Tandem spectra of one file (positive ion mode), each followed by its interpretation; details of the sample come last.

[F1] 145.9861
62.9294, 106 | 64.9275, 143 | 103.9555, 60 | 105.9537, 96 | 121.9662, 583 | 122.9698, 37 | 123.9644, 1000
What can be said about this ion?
Reads as inorganic or metal-containing ion. (p = 0.80). It comes off at 4.5 min.

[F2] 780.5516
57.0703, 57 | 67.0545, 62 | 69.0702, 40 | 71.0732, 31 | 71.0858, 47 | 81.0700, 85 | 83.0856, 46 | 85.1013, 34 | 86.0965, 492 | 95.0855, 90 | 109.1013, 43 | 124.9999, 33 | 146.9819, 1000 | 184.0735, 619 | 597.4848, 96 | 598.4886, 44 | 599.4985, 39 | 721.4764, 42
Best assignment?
Best ion formula, uncertain: C44H79NO8P+. (p = 0.69). It comes off at 4.5 min.
Peaks:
- 57.0703 = C4H9+
- 67.0545 = C5H7+
- 71.0858 = C5H11+
- 81.0700 = C6H9+
- 83.0856 = C6H11+
- 86.0965 = C5H12N+
- 95.0855 = C7H11+
- 109.1013 = C8H13+
- 184.0735 = C5H15NO4P+
- 597.4848 = C32H70O7P+

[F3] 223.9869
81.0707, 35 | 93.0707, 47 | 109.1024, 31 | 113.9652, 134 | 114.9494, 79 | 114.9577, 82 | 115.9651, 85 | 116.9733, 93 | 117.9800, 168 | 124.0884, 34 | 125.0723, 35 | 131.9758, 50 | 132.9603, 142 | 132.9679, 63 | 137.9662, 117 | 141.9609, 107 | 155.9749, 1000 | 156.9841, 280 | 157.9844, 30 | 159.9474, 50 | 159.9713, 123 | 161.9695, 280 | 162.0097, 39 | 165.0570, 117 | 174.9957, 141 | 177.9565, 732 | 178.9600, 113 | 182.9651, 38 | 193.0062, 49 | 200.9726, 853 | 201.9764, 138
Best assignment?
Reads as inorganic or metal-containing ion. (p = 0.80). It comes off at 4.5 min.

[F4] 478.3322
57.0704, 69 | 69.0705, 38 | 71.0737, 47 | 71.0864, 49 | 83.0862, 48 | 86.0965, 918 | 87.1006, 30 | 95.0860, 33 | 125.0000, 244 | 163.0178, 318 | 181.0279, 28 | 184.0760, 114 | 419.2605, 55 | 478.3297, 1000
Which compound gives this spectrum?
Fragments with one fitting formula: 86.0965 C5H12N+, 83.0862 C6H11+, 57.0704 C4H9+. No confident formula. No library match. It comes off at 4.5 min.

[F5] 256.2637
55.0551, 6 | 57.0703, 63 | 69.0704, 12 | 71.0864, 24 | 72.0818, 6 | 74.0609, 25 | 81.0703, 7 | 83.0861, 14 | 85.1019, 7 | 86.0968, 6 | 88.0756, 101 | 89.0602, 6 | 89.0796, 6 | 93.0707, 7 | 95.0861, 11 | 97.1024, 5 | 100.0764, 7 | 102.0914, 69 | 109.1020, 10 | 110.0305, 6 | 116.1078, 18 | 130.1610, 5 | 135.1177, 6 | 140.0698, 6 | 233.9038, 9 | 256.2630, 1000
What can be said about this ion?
[M+H]+ of C16H33NO; probably Palmitamide, CCCCCCCCCCCCCCCC(N)=O or a near isomer. (p = 0.86). It comes off at 5.0 min.
Peaks:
- 55.0551 = C4H7+
- 57.0703 = C4H9+
- 69.0704 = C5H9+
- 71.0864 = C5H11+
- 74.0609 = C3H8NO+
- 81.0703 = C6H9+
- 83.0861 = C6H11+
- 85.1019 = C6H13+
- 86.0968 = C5H12N+
- 88.0756 = C4H10NO+
- 93.0707 = C7H9+
- 95.0861 = C7H11+
- 100.0764 = C5H10NO+
- 102.0914 = C5H12NO+
- 109.1020 = C8H13+
- 116.1078 = C6H14NO+
- 135.1177 = C10H15+
- 256.2630 = C16H34NO+ precursor
Structure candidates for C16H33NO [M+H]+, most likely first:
- Palmitamide, CCCCCCCCCCCCCCCC(N)=O: 0.86
- other: 0.14

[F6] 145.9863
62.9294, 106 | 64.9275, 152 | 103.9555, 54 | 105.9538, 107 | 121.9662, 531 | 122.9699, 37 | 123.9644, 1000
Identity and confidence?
Reads as inorganic or metal-containing ion. (p = 0.80). It comes off at 5.1 min.

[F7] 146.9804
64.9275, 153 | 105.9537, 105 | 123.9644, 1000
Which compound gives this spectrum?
Probably not a sample metabolite as such: magnesium adduct ion, MgC2H4N2O2Cl+. (p = 0.69). It comes off at 5.2 min.

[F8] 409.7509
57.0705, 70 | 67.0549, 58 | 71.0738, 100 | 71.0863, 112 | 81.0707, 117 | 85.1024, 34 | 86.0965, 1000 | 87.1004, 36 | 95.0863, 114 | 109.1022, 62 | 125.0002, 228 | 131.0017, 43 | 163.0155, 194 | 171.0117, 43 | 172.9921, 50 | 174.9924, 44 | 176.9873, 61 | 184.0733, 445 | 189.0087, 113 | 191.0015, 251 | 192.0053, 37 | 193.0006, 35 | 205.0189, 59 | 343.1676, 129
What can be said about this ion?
Fragments with one fitting formula: 86.0965 C5H12N+, 67.0549 C5H7+, 57.0705 C4H9+. No confident formula. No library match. It comes off at 5.2 min.

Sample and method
Instrument: Q-Exactive
This injection: method: C18 reversed-phase, positive mode, Q-Exactive; run type: blank
Dataset: Mouse Blood Metabolites
Tags: Mouse, Blood
Repository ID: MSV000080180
